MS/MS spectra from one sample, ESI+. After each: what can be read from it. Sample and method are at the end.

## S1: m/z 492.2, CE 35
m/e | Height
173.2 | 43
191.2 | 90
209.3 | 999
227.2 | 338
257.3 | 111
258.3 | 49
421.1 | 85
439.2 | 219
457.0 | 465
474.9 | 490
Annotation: Best ion formula, uncertain: C22H38NO11+. The call may need more than this one scan. tR 28.6 min.

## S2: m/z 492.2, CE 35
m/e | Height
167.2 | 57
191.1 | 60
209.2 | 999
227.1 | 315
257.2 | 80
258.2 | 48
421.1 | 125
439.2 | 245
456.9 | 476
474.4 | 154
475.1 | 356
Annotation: Best ion formula, uncertain: C22H38NO11+. The call may need more than this one scan. tR 28.6 min.

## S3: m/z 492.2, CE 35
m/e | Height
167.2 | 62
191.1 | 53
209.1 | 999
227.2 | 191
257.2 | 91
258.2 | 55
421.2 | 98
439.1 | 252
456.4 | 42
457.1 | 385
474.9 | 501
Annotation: Best ion formula, uncertain: C22H38NO11+. The call may need more than this one scan. tR 28.7 min.

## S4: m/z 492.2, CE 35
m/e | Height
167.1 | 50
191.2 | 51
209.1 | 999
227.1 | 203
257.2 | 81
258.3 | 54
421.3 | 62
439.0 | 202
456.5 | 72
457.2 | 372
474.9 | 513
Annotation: Best ion formula, uncertain: C22H38NO11+. The call may need more than this one scan. tR 28.7 min.

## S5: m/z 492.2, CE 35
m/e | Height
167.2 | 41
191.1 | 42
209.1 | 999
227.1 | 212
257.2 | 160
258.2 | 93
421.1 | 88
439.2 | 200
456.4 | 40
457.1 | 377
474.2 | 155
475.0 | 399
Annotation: Best ion formula, uncertain: C22H38NO11+. The call may need more than this one scan. tR 28.7 min.

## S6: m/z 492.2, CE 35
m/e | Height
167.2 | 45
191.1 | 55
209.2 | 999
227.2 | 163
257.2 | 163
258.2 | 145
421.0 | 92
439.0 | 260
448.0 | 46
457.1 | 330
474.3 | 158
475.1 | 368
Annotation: Best ion formula, uncertain: C22H38NO11+. The call may need more than this one scan. tR 28.8 min.

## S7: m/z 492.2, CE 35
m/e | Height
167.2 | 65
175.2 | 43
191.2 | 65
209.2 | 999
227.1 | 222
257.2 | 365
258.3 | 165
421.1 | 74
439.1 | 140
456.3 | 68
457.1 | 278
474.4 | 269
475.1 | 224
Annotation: Best ion formula, uncertain: C22H38NO11+. The call may need more than this one scan. tR 28.8 min.

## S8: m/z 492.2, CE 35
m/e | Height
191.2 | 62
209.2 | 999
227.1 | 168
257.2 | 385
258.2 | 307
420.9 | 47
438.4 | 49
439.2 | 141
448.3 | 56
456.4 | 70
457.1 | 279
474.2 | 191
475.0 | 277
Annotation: Best ion formula, uncertain: C22H38NO11+. The call may need more than this one scan. tR 28.8 min.

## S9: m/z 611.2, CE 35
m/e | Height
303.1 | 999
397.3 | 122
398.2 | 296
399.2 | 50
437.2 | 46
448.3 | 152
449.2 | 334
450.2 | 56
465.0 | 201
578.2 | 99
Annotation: Best ion formula, uncertain: C27H31O16+. The call may need more than this one scan. tR 30.6 min.

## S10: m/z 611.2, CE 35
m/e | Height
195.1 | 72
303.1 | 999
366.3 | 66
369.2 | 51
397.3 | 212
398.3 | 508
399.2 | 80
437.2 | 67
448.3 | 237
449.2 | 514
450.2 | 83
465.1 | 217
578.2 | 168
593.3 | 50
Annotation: Best ion formula, uncertain: C27H31O16+. The call may need more than this one scan. tR 30.6 min.

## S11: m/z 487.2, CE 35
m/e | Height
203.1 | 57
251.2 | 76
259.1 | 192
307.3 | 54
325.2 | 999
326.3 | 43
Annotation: Best ion formula, uncertain: C21H36NaO11+. The call may need more than this one scan. tR 30.7 min.

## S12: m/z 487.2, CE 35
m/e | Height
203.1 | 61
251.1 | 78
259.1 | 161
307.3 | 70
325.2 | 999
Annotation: Best ion formula, uncertain: C21H36NaO11+. The call may need more than this one scan. tR 30.8 min.

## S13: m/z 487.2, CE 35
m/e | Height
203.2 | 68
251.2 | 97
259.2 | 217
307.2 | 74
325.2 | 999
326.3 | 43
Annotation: Best ion formula, uncertain: C21H36NaO11+. The call may need more than this one scan. tR 30.9 min.

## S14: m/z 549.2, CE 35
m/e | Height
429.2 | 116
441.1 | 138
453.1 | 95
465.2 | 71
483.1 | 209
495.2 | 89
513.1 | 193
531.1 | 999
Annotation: Best ion formula, uncertain: C26H29O13+. The call may need more than this one scan. tR 31.2 min.

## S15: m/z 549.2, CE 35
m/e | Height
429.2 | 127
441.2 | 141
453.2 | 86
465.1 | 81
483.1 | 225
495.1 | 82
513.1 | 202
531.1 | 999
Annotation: Best ion formula, uncertain: C26H29O13+. The call may need more than this one scan. tR 31.3 min.

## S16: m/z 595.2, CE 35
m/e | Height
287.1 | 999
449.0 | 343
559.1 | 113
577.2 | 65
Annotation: Best ion formula, uncertain: C27H31O15+. The call may need more than this one scan. tR 31.7 min.

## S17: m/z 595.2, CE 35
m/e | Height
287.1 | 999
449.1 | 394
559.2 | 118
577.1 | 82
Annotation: Best ion formula, uncertain: C27H31O15+. The call may need more than this one scan. tR 32.0 min.

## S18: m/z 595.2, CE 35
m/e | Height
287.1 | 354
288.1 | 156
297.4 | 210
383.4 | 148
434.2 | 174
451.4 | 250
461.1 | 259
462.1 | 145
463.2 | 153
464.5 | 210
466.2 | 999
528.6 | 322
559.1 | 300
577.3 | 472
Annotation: Best ion formula, uncertain: C27H31O15+. The call may need more than this one scan. tR 32.2 min.

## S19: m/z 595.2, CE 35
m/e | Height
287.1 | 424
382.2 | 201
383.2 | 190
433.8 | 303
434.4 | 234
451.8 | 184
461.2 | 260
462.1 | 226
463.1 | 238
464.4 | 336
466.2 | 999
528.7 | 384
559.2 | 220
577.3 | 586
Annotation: Best ion formula, uncertain: C27H31O15+. The call may need more than this one scan. tR 32.2 min.

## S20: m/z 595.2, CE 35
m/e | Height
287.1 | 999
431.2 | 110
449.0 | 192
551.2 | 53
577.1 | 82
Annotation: Best ion formula, uncertain: C27H31O15+. The call may need more than this one scan. tR 32.7 min.

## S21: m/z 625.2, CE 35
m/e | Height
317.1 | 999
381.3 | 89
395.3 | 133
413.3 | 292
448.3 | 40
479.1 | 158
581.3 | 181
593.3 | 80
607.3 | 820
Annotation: Best ion formula, uncertain: C28H33O16+. The call may need more than this one scan. tR 33.0 min.

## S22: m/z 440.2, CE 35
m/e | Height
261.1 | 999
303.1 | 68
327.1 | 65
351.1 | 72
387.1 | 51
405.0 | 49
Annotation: Best ion formula, uncertain: C21H30NO9+. The call may need more than this one scan. tR 33.3 min.

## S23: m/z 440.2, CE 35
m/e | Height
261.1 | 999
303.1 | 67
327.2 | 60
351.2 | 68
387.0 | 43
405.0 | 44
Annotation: Best ion formula, uncertain: C21H30NO9+. The call may need more than this one scan. tR 33.3 min.

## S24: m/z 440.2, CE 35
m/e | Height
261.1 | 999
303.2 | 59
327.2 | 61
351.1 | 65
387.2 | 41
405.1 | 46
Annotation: Best ion formula, uncertain: C21H30NO9+. The call may need more than this one scan. tR 33.3 min.

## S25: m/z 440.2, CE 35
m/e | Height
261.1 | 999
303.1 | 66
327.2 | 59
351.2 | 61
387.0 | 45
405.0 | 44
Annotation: Best ion formula, uncertain: C21H30NO9+. The call may need more than this one scan. tR 33.4 min.

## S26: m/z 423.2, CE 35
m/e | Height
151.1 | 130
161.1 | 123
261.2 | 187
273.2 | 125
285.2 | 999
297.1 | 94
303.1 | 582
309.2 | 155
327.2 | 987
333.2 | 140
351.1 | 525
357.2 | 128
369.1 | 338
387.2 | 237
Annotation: Best ion formula, uncertain: C21H27O9+. The call may need more than this one scan. tR 33.4 min.

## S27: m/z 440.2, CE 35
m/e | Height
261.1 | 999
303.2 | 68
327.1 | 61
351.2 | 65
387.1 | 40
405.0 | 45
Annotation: Best ion formula, uncertain: C21H30NO9+. The call may need more than this one scan. tR 33.4 min.

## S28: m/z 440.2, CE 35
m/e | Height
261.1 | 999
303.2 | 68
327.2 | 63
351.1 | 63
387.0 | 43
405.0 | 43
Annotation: Best ion formula, uncertain: C21H30NO9+. The call may need more than this one scan. tR 33.4 min.

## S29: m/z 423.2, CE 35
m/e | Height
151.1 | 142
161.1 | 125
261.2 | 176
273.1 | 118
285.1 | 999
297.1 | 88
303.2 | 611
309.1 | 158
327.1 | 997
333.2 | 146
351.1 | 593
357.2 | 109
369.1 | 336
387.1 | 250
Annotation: Best ion formula, uncertain: C21H27O9+. The call may need more than this one scan. tR 33.4 min.

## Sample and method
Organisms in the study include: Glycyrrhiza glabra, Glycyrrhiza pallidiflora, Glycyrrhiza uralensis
MS platform: LTQ-FT (Thermo Fisher Scientific)
Sample metadata: organism: Glycyrrhiza glabra; isolate: KDRI2022_SE34_GG0001; tissue: leaf
Study: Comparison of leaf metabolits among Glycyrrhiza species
